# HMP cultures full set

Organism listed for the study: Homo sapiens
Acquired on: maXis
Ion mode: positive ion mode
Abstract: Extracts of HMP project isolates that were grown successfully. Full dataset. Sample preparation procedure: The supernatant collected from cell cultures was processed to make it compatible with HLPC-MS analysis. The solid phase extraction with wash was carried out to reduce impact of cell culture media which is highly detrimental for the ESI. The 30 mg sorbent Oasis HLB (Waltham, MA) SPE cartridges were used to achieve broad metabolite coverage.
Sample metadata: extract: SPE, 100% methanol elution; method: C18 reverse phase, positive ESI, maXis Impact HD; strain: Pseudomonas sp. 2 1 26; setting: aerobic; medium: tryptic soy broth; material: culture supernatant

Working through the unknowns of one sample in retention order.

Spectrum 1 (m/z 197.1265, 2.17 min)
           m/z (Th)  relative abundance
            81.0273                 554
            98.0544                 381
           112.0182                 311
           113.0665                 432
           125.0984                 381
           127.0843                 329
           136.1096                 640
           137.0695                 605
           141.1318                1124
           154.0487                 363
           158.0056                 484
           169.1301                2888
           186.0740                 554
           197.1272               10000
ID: Precursor loses CO to 169.1301. Formula: undetermined. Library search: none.

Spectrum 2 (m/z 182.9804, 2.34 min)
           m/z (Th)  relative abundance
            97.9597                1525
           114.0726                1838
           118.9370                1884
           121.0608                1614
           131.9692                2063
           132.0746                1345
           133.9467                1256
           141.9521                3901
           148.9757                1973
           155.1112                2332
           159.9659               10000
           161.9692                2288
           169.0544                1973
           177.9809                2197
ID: Reads as inorganic or metal-containing ion. This scan alone may not settle the call. (p = 0.77)

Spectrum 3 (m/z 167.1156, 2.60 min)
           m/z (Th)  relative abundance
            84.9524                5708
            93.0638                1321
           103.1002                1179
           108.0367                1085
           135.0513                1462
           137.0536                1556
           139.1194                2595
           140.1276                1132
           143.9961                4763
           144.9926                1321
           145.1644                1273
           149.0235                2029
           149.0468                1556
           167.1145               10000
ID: Precursor loses CO to 139.1194, CH2O2 + H2O to 103.1002. Formula: undetermined. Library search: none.

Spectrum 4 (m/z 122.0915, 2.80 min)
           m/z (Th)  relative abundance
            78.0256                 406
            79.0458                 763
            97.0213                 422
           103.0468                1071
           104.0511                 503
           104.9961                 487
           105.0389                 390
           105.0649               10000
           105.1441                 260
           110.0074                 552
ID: Precursor loses NH3 to 105.0649. Formula candidates: C3H12N3O2+ (score 0.56, explains 36%). The first would be C3H11N3O2 as [M+H]+. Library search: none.

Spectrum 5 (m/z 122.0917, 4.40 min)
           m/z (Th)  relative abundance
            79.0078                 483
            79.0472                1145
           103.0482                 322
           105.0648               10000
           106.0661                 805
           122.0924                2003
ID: Precursor loses NH3 to 105.0648. Formula candidates: C3H12N3O2+ (score 0.63, explains 49%). The first would be C3H11N3O2 as [M+H]+. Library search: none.

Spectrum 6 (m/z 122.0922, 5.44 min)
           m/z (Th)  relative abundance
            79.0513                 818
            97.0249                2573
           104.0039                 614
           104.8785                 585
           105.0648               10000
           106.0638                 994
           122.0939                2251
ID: Precursor loses NH3 to 105.0648. Formula candidates: C3H12N3O2+ (score 0.77, explains 38%). The first would be C3H11N3O2 as [M+H]+. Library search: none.

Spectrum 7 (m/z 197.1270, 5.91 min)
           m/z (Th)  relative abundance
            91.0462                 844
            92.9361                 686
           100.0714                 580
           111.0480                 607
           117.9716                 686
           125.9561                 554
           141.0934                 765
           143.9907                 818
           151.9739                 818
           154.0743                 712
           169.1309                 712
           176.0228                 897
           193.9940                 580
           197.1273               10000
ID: Tentative composition C10H17N2O2+. This scan alone may not settle the call.

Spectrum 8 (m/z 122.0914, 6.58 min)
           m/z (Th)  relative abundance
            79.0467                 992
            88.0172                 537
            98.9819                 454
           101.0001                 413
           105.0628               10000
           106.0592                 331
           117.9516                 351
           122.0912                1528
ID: Tentative composition C3H12N3O2+. This scan alone may not settle the call.

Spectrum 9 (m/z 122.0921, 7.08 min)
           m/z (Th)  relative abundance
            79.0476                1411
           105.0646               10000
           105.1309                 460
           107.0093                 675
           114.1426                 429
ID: C3H12N3O2+; most likely C3H11N3O2 as [M+H]+. No structure assigned. This scan alone may not settle the call. (p = 0.78).
Assigned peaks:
105.0646 C3H9N2O2+ (loss of NH3)

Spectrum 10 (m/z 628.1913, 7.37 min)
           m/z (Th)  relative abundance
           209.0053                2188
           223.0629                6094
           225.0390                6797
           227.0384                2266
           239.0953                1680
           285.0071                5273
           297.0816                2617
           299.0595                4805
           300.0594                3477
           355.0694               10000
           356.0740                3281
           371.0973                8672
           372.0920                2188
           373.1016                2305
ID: Tentative composition C27H34NO16+. (p = 0.81).
Assigned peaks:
223.0629 C14H9NO2+•
225.0390 C10H9O6+
227.0384 C6H11O9+
285.0071 C7H9O12+
297.0816 C10H17O10+
299.0595 C9H15O11+
355.0694 C8H19O15+
371.0973 C16H19O10+
372.0920 C15H18NO10+

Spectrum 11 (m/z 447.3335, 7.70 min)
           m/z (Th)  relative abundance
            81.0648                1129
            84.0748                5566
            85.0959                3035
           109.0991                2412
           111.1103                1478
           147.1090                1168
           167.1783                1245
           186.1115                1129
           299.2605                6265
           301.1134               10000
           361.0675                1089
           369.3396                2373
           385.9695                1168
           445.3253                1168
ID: Formula: undetermined. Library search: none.

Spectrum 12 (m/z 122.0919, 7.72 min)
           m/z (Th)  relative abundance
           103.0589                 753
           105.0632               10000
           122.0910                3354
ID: Tentative composition C3H12N3O2+. This scan alone may not settle the call.

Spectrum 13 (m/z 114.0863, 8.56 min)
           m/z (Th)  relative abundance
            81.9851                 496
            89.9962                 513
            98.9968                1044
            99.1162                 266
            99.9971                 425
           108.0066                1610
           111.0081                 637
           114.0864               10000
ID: Formula: undetermined. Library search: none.

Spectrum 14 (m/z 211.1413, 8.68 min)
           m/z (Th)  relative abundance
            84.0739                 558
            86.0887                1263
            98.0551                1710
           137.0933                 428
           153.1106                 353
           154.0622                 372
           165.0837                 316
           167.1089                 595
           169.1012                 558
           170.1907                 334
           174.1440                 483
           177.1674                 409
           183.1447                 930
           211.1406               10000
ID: Formula: undetermined. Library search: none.

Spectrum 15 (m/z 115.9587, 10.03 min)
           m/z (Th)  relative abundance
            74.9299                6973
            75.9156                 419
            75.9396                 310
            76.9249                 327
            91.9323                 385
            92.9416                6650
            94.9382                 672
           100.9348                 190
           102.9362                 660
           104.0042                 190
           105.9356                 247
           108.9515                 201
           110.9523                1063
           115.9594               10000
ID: Reads as inorganic or metal-containing ion. (p = 0.80)

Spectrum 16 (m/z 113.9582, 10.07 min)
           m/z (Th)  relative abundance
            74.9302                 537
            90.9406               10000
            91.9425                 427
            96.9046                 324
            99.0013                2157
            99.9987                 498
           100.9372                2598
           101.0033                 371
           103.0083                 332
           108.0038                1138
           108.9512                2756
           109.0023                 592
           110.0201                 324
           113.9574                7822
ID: Reads as inorganic or metal-containing ion. (p = 0.80)

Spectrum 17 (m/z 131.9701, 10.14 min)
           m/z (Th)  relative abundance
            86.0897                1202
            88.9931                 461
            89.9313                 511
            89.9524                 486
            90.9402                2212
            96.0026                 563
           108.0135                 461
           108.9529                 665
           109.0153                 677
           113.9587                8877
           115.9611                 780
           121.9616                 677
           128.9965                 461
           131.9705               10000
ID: Reads as inorganic or metal-containing ion. (p = 0.80)

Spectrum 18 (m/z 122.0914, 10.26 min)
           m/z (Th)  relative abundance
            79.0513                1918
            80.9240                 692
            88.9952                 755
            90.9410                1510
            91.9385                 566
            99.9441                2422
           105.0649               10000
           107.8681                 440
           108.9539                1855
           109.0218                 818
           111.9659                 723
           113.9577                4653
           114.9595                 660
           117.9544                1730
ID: Precursor loses NH3 to 105.0649. Formula: undetermined. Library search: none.

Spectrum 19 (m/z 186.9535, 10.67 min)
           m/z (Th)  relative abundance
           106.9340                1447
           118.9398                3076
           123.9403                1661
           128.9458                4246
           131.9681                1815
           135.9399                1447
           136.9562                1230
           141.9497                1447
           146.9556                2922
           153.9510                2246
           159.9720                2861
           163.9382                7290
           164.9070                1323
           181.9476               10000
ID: Reads as inorganic or metal-containing ion. This scan alone may not settle the call. (p = 0.78)

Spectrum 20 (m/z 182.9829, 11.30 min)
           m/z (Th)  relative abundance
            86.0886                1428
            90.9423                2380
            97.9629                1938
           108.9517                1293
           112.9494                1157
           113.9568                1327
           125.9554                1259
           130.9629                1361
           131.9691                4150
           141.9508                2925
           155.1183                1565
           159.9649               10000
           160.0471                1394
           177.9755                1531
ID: Reads as inorganic or metal-containing ion. This scan alone may not settle the call. (p = 0.78)

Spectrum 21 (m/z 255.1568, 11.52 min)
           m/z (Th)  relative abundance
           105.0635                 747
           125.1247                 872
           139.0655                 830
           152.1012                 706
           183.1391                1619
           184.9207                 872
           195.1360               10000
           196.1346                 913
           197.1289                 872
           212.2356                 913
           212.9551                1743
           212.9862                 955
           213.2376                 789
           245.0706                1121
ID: Tentative composition C12H24NaO4+. (p = 0.55).
Assigned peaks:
195.1360 C10H20NaO2+ (loss of C2H4O2)

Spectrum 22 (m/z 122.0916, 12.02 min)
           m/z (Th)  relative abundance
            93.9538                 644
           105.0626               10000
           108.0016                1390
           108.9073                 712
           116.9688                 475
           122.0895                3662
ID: Tentative composition C3H12N3O2+. This scan alone may not settle the call.

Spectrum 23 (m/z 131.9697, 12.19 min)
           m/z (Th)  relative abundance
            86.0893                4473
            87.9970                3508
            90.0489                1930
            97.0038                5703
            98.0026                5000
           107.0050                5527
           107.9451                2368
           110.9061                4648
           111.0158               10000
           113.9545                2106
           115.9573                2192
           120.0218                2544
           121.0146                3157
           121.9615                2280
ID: Reads as inorganic or metal-containing ion. This scan alone may not settle the call. (p = 0.61)

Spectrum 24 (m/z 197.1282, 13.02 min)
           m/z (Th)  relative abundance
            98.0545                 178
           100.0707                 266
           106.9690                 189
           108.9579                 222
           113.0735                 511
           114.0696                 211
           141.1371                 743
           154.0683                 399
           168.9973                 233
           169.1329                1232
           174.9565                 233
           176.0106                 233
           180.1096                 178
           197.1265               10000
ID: Tentative composition C10H17N2O2+.
